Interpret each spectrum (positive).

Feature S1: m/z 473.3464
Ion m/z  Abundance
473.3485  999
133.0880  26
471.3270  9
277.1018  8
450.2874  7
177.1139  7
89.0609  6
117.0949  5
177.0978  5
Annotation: Likely formula C24H50O7 ([M+Na]+, ion C24H50NaO7+). A better scan would help confirm this. Confidence 0.77. Retention 440 s.
Structure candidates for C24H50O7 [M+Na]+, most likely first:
- Hexaethylene glycol monododecyl ether, CCCCCCCCCCCCOCCOCCOCCOCCOCCOCCO, p=0.33
- not listed, p=0.67

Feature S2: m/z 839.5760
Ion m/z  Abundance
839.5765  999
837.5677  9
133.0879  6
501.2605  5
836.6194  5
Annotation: Tentative composition C41H84NaO15+. A better scan would help confirm this. Retention 442 s.

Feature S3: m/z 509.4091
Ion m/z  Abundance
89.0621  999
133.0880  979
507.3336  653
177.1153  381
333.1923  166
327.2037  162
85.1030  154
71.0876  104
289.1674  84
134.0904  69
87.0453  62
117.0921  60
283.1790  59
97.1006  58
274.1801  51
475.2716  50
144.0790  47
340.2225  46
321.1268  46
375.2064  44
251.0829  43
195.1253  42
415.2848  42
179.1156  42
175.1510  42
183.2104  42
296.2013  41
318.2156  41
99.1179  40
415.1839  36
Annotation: Tentative composition C27H57O8+. Much of the strong signal is not assigned to this ion. Retention 438 s.

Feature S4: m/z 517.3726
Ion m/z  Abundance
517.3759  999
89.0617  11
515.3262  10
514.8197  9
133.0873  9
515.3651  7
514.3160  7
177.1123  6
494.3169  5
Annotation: The ion is C26H54NaO8+. Another ion of the same compound would help confirm this. Retention 438 s.

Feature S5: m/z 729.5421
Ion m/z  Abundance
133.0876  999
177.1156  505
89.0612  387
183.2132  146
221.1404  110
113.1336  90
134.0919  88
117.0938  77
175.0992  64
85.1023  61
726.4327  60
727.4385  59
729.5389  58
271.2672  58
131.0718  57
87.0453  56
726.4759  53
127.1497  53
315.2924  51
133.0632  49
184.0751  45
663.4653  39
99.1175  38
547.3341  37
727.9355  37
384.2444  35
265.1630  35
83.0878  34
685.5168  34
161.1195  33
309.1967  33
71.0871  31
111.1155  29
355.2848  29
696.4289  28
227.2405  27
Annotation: Tentative composition C37H77O13+. Another ion of the same compound would help confirm this. Confidence 0.81. Retention 441 s.
Peak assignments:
- 85.1023 C6H13+
- 87.0453 C4H7O2+
- 89.0612 C4H9O2+
- 113.1336 C8H17+
- 127.1497 C9H19+
- 131.0718 C6H11O3+
- 133.0632 C9H9O+
- 133.0876 C6H13O3+
- 183.2132 C13H27+
- 221.1404 C10H21O5+
- 315.2924 C19H39O3+
- 729.5389 C37H77O13+ precursor

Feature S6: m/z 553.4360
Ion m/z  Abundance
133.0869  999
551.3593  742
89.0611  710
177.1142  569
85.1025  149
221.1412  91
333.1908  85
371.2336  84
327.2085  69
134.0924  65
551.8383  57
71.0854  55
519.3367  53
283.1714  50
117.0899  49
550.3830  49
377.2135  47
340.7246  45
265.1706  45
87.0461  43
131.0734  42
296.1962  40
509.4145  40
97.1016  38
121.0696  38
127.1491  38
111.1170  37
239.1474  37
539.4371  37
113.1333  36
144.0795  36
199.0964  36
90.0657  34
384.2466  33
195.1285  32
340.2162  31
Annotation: Likely formula C29H60O9 ([M+H]+, ion C29H61O9+). Class: Organooxygen compounds. A better scan would help confirm this. Confidence 0.87. Retention 436 s.
Peak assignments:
- 71.0854 C5H11+
- 85.1025 C6H13+
- 89.0611 C4H9O2+
- 117.0899 C6H13O2+
- 133.0869 C6H13O3+
- 177.1142 C8H17O4+
- 221.1412 C10H21O5+
Structure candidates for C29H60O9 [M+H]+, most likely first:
- CCCCCCCCCCCCCOCCOCCOCCOCCOCCOCCOCCOCCO, p=0.19
- not listed, p=0.81

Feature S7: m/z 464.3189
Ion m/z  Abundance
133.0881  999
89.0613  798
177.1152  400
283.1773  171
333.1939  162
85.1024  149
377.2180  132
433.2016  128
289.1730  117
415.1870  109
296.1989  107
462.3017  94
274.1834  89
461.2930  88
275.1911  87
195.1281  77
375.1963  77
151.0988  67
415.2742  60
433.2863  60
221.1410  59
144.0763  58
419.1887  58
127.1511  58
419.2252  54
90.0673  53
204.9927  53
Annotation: Small ions: 89.0613 C4H9O2+, 85.1024 C6H13+. Commonly read as 89.0613 (polyethylene glycol unit), though other structures fit. No formula scored well. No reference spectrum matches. Retention 439 s.

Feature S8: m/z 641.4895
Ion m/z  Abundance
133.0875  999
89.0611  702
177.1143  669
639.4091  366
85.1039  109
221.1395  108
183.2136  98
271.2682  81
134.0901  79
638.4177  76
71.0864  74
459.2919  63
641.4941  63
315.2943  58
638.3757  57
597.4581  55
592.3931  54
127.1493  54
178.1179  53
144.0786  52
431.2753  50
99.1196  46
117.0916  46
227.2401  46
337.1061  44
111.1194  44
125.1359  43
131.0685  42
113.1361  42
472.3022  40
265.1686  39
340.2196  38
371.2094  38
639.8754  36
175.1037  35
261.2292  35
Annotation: Likely formula C33H68O11 ([M+H]+, ion C33H69O11+). Class: Organooxygen compounds. A better scan would help confirm this. Confidence 0.85. Retention 437 s.
Peak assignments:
- 71.0864 C5H11+
- 89.0611 C4H9O2+
- 117.0916 C6H13O2+
- 127.1493 C9H19+
- 133.0875 C6H13O3+
- 177.1143 C8H17O4+
- 221.1395 C10H21O5+
- 597.4581 C31H65O10+ (loss of C2H4O)
Structure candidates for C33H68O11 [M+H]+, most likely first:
- C13-Alcohol-10-ethoxylate, CCCCCCCCCCCCCOCCOCCOCCOCCOCCOCCOCCOCCOCCOCCO, p=0.27
- not listed, p=0.73

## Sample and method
Species: Homo sapiens
Mass spectrometer: maXis
Preparation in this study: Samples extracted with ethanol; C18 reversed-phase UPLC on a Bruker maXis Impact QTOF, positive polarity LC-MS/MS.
Method: C18 RP-UPLC maXis Impact positive mode
Material: skin swab
Clinical group: healthy late preterm infant
